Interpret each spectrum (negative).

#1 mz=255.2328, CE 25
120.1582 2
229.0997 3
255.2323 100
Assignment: Ion formula probably C16H31O2-. This scan alone may not settle the call. Observed at 15.1 min.

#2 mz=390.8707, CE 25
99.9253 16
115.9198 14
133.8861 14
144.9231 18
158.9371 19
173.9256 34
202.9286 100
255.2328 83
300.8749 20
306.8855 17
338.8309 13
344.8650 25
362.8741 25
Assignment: Likely inorganic or metal-containing ion. Observed at 15.1 min.

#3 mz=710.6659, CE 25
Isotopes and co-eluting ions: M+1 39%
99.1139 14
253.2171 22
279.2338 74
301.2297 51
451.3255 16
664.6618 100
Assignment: The ion is C44H88NO5-. Observed at 15.1 min.

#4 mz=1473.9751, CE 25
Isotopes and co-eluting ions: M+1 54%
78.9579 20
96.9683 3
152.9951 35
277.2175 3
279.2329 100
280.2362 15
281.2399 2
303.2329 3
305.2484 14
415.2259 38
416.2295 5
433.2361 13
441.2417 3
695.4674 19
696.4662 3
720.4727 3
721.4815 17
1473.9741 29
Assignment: Ion formula probably C83H141O17P2-. What was isolated is the M+2 isotope of that ion. Observed at 15.1 min.

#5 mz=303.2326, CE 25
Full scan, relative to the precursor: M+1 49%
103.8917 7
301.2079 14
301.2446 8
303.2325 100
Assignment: The ion is C20H31O2-. May be an in-source fragment. Observed at 15.2 min.

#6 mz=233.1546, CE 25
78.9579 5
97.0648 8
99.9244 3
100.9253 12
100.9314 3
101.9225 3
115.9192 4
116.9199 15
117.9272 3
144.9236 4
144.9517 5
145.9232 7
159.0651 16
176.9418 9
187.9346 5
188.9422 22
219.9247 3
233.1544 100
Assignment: Likely inorganic or metal-containing ion. This scan alone may not settle the call. Observed at 15.1 min.

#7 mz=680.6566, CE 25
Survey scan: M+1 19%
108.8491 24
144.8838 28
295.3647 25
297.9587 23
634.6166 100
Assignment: The ion is C43H86NO4-. Some main peaks are unassigned, so the spectrum may be mixed. Observed at 15.2 min.

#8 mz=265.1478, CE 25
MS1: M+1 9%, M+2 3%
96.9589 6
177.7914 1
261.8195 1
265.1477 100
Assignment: Ion formula probably C12H25O4S-. Observed at 15.0 min.

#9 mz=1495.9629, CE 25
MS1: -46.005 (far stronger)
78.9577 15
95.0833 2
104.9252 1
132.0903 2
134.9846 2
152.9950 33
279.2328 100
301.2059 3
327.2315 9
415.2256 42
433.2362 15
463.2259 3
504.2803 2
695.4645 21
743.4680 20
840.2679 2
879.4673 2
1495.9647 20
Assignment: Ion formula probably C85H141O17P2-. Class: Glycerophospholipids. Observed at 15.1 min.
Peak assignments: m/z 1495.9647 C85H141O17P2- precursor | m/z 433.2362 C21H38O7P- | m/z 415.2256 C21H36O6P- | m/z 279.2328 C18H31O2- | m/z 152.9950 C3H6O5P-

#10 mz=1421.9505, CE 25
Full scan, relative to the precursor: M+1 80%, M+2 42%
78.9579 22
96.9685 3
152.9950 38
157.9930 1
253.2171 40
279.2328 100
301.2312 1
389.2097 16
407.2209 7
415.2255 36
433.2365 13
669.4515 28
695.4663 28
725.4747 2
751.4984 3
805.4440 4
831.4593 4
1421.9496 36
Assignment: Ion C79H139O17P2-, likely [M-H]- of C79H140O17P2; structure open. Class: Glycerophospholipids. Observed at 15.1 min.
Peak assignments: m/z 1421.9496 C79H139O17P2- precursor | m/z 433.2365 C21H38O7P- | m/z 415.2255 C21H36O6P- | m/z 407.2209 C19H36O7P- | m/z 389.2097 C19H34O6P- | m/z 279.2328 C18H31O2- | m/z 253.2171 C16H29O2- | m/z 152.9950 C3H6O5P-

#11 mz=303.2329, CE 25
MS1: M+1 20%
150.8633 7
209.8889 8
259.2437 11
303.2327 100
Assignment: The ion is C20H31O2-. May be an in-source fragment. Observed at 15.0 min.

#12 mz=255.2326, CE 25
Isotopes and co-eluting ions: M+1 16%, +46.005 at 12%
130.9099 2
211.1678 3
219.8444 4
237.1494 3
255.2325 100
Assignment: The ion is C16H31O2-. This scan alone may not settle the call. Observed at 15.0 min.

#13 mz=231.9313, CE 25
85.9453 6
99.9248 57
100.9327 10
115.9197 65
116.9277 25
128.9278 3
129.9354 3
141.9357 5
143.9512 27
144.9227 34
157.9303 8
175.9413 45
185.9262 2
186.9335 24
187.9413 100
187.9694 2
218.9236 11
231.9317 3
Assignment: Likely inorganic or metal-containing ion. Observed at 15.1 min.

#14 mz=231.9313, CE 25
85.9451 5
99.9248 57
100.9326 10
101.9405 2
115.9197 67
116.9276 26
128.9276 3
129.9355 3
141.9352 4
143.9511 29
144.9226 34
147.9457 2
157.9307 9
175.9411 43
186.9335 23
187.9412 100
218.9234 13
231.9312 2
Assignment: Likely inorganic or metal-containing ion. Observed at 15.2 min.

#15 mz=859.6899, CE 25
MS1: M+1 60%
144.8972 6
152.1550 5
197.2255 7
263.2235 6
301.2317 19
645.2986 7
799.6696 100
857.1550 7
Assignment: A weak lead: PE-Cer 44:1;O2, C46H93N2O6P, [M+CH3COO]-. This scan alone may not settle the call. Observed at 15.2 min.
Peak assignments: m/z 799.6696 C46H92N2O6P- (C2H4O2 lost)

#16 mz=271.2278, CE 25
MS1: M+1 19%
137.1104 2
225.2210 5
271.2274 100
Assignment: Ion formula probably C16H31O3-. This scan alone may not settle the call. Observed at 15.0 min.

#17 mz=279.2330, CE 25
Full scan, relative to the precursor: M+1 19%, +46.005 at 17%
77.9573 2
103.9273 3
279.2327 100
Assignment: The ion is C18H31O2-. May be an in-source fragment. Observed at 15.1 min.

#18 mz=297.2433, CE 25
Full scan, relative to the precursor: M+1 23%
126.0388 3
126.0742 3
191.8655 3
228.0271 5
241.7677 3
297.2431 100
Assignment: Ion formula probably C18H33O3-. This scan alone may not settle the call. Observed at 15.1 min.

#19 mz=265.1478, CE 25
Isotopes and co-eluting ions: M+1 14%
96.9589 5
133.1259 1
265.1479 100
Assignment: Ion formula probably C12H25O4S-. This scan alone may not settle the call. Observed at 15.1 min.

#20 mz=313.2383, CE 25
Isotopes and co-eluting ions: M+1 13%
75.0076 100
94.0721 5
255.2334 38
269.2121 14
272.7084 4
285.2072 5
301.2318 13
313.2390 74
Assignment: Ion C18H33O4-, likely [M-H]- of C18H34O4; structure open. Observed at 15.1 min.

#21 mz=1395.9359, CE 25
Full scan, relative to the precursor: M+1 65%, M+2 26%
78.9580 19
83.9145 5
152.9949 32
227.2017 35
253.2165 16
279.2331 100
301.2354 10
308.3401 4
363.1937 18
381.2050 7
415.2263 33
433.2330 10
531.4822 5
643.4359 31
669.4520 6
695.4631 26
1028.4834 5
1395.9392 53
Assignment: Ion formula probably C77H137O17P2-. Observed at 15.1 min.
Peak assignments: m/z 1395.9392 C77H137O17P2- precursor | m/z 381.2050 C17H34O7P- | m/z 363.1937 C17H32O6P- | m/z 279.2331 C18H31O2- | m/z 253.2165 C16H29O2- | m/z 227.2017 C14H27O2- | m/z 152.9949 C3H6O5P- | m/z 78.9580 O3P-

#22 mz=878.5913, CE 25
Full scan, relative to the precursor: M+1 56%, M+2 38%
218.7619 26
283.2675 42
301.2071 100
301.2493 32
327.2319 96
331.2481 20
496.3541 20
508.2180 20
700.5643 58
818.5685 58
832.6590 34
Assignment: The ion is C49H85NO10P-. Observed at 15.2 min.

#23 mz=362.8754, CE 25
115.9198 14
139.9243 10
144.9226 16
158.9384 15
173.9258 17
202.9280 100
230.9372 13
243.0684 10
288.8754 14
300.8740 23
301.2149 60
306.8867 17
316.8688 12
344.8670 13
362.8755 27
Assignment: Likely inorganic or metal-containing ion. The spectrum may be mixed. Observed at 15.2 min.

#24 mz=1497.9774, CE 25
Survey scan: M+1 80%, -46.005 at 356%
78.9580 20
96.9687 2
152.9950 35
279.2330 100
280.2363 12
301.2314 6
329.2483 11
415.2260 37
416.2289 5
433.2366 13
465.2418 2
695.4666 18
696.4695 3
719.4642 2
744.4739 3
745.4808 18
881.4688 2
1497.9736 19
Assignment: Ion formula probably C85H141O17P2-. What was isolated is the M+2 isotope of that ion. Observed at 15.1 min.

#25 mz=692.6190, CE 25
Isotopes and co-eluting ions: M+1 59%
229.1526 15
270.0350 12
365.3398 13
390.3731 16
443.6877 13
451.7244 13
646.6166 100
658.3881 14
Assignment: Ion formula probably C43H82NO5-. This scan alone may not settle the call. Observed at 15.1 min.

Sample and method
Species: Mus musculus
Acquired on: Thermo Q Exactive Plus Orbitrap
Run details: material: liver; method: negative mode, reversed phase C18; treatment: 24 h fasting then N-acetylcysteine; genotype: wild type; time: 3 h NAC; chromatography: Reversed phase; ACQUITY UPLC CSH C18 (100 x 2.1mm,1.7um)
Project: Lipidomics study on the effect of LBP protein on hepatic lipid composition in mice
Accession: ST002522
